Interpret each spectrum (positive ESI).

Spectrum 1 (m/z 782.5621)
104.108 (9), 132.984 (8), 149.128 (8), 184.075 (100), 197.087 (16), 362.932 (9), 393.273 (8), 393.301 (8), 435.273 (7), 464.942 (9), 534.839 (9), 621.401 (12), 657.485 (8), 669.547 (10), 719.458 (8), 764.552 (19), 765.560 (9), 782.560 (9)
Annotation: C44H81NO8P+; most likely C44H80NO8P as [M+H]+. No structure assigned. Class: Glycerophospholipids. (p = 0.75). RT = 548 s.
Peaks: 104.108 = C5H14NO+; 393.301 = C24H41O4+; 657.485 = C37H70O7P+; 764.552 = C44H79NO7P+ (loss of H2O); 782.560 = precursor

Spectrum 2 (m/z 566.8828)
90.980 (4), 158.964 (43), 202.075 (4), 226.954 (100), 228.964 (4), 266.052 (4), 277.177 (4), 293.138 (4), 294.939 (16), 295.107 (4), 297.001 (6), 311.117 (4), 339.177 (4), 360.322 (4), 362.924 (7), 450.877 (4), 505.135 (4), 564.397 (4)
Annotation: Likely inorganic or metal-containing ion. This scan alone may not settle the call. (p = 0.74). RT = 737 s

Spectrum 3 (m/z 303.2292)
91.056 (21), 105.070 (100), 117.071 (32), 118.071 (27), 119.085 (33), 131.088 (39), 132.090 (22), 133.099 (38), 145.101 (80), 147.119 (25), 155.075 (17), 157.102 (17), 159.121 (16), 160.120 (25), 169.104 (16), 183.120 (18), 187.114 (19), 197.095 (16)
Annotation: The ion is C20H31O2+. Some main peaks are unassigned, so the spectrum may be mixed. RT = 399 s

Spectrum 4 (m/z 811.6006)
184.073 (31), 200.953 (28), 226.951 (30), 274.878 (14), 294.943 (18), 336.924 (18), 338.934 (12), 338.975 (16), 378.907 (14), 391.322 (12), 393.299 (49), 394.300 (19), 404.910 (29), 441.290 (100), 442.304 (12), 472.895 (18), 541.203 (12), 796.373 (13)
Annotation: Tentative composition C46H85NO8P+. The selected precursor is its M+1 isotope peak. RT = 575 s

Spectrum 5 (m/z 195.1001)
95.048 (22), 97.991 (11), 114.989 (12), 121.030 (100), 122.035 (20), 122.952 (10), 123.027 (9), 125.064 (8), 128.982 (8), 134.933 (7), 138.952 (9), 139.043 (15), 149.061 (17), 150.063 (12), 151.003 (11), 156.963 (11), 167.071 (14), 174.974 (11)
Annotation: Tentative composition C11H15O3+. (p = 0.79). RT = 341 s.
Ranked candidates for C11H14O3 [M+H]+: Butyl paraben, CCCCOC(=O)c1ccc(O)cc1 0.18; Butyl salicylate, CCCCOC(=O)c1ccccc1O 0.07; Isobutyl 4-hydroxybenzoate, CC(C)COC(=O)c1ccc(O)cc1 0.06; other 0.69
Peaks: 95.048 = C6H7O+; 121.030 = C7H5O2+ (loss of C4H10O); 149.061 = C9H9O2+ (loss of C2H6O); 167.071 = C9H11O3+ (loss of C2H4)

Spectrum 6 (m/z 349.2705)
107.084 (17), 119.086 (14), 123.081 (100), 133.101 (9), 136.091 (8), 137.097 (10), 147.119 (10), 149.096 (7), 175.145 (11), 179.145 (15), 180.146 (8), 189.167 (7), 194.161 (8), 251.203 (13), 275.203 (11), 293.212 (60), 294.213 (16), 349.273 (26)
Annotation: Tentative composition C22H37O3+. (p = 0.60). RT = 481 s.
Peaks: 107.084 = C8H11+; 119.086 = C9H11+; 123.081 = C8H11O+; 133.101 = C10H13+; 137.097 = C9H13O+; 149.096 = C10H13O+; 179.145 = C12H19O+; 251.203 = C16H27O2+ (loss of C6H10O); 275.203 = C18H27O2+ (loss of C4H10O); 293.212 = C18H29O3+ (loss of C4H8); 349.273 = precursor

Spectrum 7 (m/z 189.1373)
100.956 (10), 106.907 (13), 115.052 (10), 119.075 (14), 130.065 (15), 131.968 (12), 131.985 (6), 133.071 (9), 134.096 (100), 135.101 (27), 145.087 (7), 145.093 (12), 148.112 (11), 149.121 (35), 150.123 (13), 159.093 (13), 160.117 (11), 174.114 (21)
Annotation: C12H17N2+; most likely C12H16N2 as [M+H]+. No structure assigned. (p = 0.81). RT = 766 s.
Peaks: 115.052 = C9H7+ (loss of C3H10N2); 130.065 = C9H8N+ (loss of C3H9N); 134.096 = C9H12N+ (loss of C3H5N); 148.112 = C10H14N+ (loss of C2H3N); 159.093 = C10H11N2+ (loss of C2H6)

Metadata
Organism or sample type: Acropora yongei
Acquired on: maXis
Study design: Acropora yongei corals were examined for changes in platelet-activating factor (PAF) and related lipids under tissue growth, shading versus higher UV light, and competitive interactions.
Method: C18 UPLC, positive ESI, maXis Q-TOF
Extract: 70% methanol
Material: coral tissue extract
Data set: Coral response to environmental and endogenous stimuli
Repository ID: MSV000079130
